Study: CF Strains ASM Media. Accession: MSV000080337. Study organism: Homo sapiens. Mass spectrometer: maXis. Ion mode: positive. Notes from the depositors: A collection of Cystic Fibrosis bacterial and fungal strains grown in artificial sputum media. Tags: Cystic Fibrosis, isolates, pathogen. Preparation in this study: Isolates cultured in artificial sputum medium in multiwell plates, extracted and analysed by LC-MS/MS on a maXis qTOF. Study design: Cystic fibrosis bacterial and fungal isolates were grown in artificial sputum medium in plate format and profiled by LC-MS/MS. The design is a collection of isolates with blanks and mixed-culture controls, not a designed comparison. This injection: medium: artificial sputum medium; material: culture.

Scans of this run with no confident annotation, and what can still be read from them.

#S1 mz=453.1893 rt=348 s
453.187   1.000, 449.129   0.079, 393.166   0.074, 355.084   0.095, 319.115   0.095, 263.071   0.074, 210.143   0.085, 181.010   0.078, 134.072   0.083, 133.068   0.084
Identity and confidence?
Ion formula probably C24H30NaO7+. This ion alone may not settle the call.

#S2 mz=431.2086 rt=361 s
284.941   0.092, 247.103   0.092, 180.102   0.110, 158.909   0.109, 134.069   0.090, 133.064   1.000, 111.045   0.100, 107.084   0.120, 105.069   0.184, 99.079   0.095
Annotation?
Ion formula probably C24H31O7+. A better scan would help confirm this.
Peak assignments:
  99.079 = C6H11O+
  105.069 = C8H9+
  107.084 = C8H11+
  111.045 = C6H7O2+
  133.064 = C9H9O+

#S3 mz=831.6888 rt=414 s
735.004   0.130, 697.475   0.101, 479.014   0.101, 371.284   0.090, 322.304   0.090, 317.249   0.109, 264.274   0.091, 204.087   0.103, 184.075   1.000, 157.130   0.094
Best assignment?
Ion formula probably C47H96N2O7P+. A better scan would help confirm this.
Peak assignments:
  317.249 = C21H33O2+
